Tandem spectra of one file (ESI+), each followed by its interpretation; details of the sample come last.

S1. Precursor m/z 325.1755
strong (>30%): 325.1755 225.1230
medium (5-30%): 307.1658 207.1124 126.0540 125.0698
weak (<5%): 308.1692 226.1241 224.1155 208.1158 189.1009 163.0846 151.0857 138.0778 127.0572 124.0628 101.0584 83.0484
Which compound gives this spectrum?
Ion C16H25N2O5+, likely [M+H]+ of C16H24N2O5; structure open. A better scan would help confirm this. Retention 2.8 min.
Structure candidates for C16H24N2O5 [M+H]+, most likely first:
Z-DAP(BOC)-OL, CC(C)(C)OC(=O)NCC(CO)NC(=O)OCc1ccccc1 (0.09)
CC(C)(C)OC(=O)NC(CO)CNC(=O)OCc1ccccc1 (0.06)
none of these (0.85)

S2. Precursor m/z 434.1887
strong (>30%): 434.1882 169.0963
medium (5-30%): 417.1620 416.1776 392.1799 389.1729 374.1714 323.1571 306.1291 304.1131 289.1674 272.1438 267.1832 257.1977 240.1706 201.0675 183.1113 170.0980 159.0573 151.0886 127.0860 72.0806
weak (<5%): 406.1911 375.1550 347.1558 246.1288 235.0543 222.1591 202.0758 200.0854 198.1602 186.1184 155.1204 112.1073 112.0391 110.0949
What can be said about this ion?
Mass differences fit H2O to 416.1776. Ion C17H32N5O4S2+, likely [M+H]+ of C17H31N5O4S2; structure open. A better scan would help confirm this. Retention 0.4 min.

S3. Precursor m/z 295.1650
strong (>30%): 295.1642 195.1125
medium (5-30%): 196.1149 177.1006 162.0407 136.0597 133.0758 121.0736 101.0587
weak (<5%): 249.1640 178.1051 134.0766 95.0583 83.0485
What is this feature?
Tentative composition C15H23N2O4+. Retention 2.4 min.

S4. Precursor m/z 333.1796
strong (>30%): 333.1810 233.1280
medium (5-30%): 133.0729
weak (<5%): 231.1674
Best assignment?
Ion C18H25N2O4+, likely [M+H]+ of C18H24N2O4; structure open. A better scan would help confirm this. Retention 2.9 min.

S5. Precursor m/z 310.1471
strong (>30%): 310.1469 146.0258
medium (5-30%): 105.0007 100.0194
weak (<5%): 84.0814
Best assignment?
Ion C16H24NO3S+, likely [M+H]+ of C16H23NO3S; structure open. Class: Carboxylic acids and derivatives. A better scan would help confirm this. Retention 2.4 min.
Structure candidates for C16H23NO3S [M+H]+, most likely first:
CCC(C)(C)c1ccc(OCC2NC(C(=O)O)CS2)cc1 (0.15)
Cc1ccc(C(C)(C)C)c(OCC2NC(C(=O)O)CS2)c1 (0.04)
none of these (0.81)

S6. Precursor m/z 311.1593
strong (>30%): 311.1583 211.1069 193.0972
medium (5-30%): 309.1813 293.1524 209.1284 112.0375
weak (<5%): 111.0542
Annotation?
Tentative composition C15H23N2O5+. Retention 2.7 min.

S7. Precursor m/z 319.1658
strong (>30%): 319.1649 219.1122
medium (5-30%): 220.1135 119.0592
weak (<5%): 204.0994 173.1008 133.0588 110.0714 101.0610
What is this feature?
Small ions: 119.0592 C7H7N2+. Candidate ion formulas, none certain: C17H23N2O4+ (score 0.54, explains 71%). If right, neutral C17H22N2O4, [M+H]+. Retention 2.6 min.

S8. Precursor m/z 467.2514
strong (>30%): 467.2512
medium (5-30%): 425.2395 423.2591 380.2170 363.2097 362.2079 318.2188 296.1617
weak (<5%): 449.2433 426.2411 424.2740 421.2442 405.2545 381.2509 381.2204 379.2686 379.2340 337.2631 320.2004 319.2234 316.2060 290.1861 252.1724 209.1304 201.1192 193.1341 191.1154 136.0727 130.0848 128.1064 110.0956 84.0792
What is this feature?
Mass differences fit C2H2O to 425.2395, CO2 to 423.2591, CH2O2 to 421.2442, C3H2O3 to 381.2509. Small ions: 110.0956 C7H12N+, 84.0792 C5H10N+. Commonly read as 84.0792 (lysine or pipecolate immonium), though other structures fit. Candidate ion formulas, none certain: C25H36N2NaO5+ (score 0.16, explains 92%). Retention 2.5 min.

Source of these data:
Sample origin: Mus musculus
MS platform: maXis
Genotype: ChAT-Cre
Treatment: DREADD stimulation
Time: post-injection day 9
Material: fecal pellet
Extract: 50% methanol
Method: C18 UHPLC maXis positive
Latitude and longitude as deposited: 34.15 N, 118.14 W
Data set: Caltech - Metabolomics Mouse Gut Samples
